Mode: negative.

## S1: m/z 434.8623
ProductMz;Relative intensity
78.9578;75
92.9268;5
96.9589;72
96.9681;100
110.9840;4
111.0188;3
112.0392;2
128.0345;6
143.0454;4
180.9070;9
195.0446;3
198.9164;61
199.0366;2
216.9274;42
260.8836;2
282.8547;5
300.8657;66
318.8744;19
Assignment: Reads as inorganic or metal-containing ion. Estimated probability 0.80.

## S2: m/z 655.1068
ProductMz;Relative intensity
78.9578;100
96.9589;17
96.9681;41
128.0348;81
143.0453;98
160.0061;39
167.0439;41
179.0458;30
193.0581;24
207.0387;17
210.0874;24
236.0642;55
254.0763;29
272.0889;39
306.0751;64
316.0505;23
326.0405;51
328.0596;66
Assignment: By mass alone: 143.0453 C5H7N2O3-, 128.0348 C5H6NO3-. No formula scored well. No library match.

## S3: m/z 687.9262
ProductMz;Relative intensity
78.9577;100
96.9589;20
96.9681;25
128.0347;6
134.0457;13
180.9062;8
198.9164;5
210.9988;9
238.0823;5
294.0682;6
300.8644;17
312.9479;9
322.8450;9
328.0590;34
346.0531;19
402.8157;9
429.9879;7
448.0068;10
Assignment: Reads as inorganic or metal-containing ion. Estimated probability 0.80.

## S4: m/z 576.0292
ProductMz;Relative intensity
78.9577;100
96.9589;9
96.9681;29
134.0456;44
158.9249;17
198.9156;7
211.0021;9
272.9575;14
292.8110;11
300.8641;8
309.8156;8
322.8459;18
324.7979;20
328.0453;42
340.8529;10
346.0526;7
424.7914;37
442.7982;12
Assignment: Tentative composition C15H21ClN5O13P2-. Estimated probability 0.58.
Annotated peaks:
- 158.9249: CHClO5P-

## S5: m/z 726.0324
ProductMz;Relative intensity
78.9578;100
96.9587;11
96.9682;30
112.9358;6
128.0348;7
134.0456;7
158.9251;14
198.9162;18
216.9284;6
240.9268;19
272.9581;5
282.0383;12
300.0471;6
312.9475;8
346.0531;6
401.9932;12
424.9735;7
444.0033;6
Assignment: Tentative composition C18H26N5O20P2S-. Estimated probability 0.61.
Annotated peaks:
- 78.9578: O3P-
- 96.9587: HO4S-
- 96.9682: H2O4P-
- 128.0348: C5H6NO3-

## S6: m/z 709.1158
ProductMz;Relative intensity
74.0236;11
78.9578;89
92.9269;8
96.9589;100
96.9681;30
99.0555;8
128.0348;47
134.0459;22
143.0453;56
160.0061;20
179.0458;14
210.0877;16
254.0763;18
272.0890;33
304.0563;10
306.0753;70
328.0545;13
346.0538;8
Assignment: By mass alone: 143.0453 C5H7N2O3-, 128.0348 C5H6NO3-, 99.0555 C4H7N2O-, 74.0236 C2H4NO2-. No formula scored well. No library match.

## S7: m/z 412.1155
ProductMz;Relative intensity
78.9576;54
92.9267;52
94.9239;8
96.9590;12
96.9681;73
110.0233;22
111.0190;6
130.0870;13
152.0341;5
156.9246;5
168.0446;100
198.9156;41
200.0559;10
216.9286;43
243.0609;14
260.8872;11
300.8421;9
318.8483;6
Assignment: By mass alone: 130.0870 C6H12NO2-, 111.0190 C4H3N2O2-, 110.0233 C5H4NO2-. No formula scored well. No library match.

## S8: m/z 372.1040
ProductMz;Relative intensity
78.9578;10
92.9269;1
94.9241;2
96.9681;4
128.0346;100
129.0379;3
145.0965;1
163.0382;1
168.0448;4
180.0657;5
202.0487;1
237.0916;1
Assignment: Formula candidates: C14H18N3O9-, score 0.78. If right, neutral C14H19N3O9, [M-H]-. Under C14H18N3O9-: fragments: 180.0657 C9H10NO3-, 168.0448 C11H6NO-, 128.0346 C5H6NO3-. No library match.

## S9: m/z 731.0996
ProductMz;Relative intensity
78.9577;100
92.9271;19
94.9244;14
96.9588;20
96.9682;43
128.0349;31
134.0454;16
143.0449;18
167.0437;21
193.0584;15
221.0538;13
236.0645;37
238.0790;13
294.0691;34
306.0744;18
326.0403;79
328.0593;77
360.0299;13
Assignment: By mass alone: 143.0449 C5H7N2O3-, 128.0349 C5H6NO3-. No formula scored well. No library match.

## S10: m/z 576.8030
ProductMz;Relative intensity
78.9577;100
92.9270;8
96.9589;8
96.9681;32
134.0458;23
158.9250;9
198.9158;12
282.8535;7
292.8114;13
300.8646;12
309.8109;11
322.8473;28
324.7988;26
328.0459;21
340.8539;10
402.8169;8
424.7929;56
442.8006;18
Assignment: Reads as inorganic or metal-containing ion. Estimated probability 0.80.

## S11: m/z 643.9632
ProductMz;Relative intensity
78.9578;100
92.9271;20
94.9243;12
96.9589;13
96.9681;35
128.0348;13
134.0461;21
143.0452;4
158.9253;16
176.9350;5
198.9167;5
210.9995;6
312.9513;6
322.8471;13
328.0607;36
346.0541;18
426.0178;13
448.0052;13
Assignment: By mass alone: 134.0461 C5H4N5-, 128.0348 C5H6NO3-. Possible markers: 134.0461 (deprotonated adenine). No formula scored well. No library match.

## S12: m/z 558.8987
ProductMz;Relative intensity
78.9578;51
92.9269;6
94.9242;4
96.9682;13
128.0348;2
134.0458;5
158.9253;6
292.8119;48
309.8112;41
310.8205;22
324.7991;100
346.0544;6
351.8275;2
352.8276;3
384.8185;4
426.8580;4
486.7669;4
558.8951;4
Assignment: Reads as inorganic or metal-containing ion. Estimated probability 0.80.

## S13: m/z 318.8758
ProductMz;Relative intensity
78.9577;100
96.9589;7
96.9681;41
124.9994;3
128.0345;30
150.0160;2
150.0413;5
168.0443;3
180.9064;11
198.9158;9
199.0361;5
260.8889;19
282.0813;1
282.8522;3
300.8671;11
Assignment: Reads as inorganic or metal-containing ion. Estimated probability 0.80.

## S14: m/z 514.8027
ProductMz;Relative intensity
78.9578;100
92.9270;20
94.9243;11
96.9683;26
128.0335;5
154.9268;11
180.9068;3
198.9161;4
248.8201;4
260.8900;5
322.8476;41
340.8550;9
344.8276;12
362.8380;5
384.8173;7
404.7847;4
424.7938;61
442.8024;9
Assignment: Reads as inorganic or metal-containing ion. Estimated probability 0.80.

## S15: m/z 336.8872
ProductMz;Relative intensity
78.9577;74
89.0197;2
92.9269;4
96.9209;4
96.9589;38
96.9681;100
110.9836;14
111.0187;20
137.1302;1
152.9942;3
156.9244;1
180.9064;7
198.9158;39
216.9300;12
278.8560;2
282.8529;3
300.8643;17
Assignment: Reads as inorganic or metal-containing ion. Estimated probability 0.80.

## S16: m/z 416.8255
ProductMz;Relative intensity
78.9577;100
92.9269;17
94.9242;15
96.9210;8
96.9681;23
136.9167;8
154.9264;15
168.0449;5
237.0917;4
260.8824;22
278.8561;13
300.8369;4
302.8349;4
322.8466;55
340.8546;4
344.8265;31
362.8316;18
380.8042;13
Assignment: Reads as inorganic or metal-containing ion. Estimated probability 0.80.

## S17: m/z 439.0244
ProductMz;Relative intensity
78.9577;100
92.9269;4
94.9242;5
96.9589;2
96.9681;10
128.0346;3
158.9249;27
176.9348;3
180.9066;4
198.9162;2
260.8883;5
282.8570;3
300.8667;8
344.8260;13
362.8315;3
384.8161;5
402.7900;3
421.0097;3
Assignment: Tentative composition C12H17N4O8P2S-. Estimated probability 0.70.
Candidates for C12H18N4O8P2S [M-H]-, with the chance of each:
- Cc1ncc(Cn2c(C)c(CCOP(=O)(O)OP(=O)(O)O)sc2=O)c(N)n1: 40%
- COc1ncc(C[n+]2csc(CCOP(=O)([O-])OP(=O)(O)O)c2C)c(N)n1: 4%
- not listed: 56%
Annotated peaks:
- 78.9577: O3P-
- 96.9681: H2O4P-

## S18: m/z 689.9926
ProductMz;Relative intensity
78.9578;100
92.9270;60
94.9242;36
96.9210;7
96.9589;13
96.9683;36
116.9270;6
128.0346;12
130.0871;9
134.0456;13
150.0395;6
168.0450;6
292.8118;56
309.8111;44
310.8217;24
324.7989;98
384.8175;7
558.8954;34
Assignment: Reads as inorganic or metal-containing ion. Estimated probability 0.65.

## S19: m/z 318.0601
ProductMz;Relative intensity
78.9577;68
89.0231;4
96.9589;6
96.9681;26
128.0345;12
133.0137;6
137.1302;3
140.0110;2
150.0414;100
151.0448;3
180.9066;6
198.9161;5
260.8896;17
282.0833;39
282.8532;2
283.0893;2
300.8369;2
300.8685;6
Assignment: Likely formula C9H14N5O6P ([M-H]-, ion C9H13N5O6P-). Estimated probability 0.78.
Annotated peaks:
- 78.9577: O3P-
- 89.0231: C3H5O3-
- 96.9681: H2O4P-
- 128.0345: C5H6NO3-
- 150.0414: C5H4N5O-

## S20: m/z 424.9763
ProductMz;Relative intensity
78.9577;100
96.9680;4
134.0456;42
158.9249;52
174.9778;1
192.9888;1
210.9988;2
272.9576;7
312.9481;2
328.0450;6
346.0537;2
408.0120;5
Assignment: [M+Na-2H]- of C9H14N2O12P2, probably Uridine 5'-diphosphate, O=c1ccn(C2OC(COP(=O)(O)OP(=O)(O)O)C(O)C2O)c(=O)[nH]1. Likely class: Pyrimidine nucleotides. This ion alone may not settle the call. Estimated probability 0.82.
Annotated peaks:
- 78.9577: O3P- metaphosphate
- 96.9680: H2O4P- dihydrogen phosphate
- 134.0456: C4H8NO4-

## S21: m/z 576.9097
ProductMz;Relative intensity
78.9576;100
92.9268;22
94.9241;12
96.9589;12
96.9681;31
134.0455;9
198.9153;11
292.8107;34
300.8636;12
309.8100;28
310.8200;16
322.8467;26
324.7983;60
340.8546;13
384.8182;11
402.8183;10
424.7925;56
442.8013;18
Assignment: Reads as inorganic or metal-containing ion. Estimated probability 0.80.

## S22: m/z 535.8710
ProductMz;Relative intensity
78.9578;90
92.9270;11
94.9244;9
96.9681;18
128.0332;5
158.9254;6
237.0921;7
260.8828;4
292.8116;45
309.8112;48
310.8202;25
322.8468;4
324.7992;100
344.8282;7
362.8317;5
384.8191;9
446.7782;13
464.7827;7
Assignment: Reads as inorganic or metal-containing ion. Estimated probability 0.80.

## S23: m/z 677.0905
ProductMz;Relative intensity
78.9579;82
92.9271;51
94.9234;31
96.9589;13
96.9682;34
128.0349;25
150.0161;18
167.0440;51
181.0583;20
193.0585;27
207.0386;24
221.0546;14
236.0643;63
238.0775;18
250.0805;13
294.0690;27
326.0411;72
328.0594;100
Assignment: By mass alone: 128.0349 C5H6NO3-. No formula scored well. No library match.

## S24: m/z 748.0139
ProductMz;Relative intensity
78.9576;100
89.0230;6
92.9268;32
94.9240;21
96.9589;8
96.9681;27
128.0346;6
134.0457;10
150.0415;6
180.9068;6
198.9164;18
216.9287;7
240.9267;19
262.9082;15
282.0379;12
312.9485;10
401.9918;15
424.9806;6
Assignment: By mass alone: 128.0346 C5H6NO3-, 89.0230 C3H5O3-. No formula scored well. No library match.

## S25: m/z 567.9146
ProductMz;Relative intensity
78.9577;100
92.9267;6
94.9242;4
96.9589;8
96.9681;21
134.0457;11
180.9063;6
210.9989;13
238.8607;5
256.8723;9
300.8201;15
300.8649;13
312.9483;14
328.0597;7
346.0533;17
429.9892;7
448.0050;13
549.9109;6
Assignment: Reads as inorganic or metal-containing ion. Estimated probability 0.80.

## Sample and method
Study organism: Rattus norvegicus
MS platform: Thermo Q Exactive HF-X Orbitrap
Preparation in this study: Cells washed with PBS, quenched in methanol, extracted with methanol:water 4:1 by freeze-thaw, reconstituted in methanol:water 7:3. HSS T3 reversed-phase UPLC, Q Exactive HF-X, positive and negative ESI, full scan m/z 75-1000 with data-dependent MS2.
Method: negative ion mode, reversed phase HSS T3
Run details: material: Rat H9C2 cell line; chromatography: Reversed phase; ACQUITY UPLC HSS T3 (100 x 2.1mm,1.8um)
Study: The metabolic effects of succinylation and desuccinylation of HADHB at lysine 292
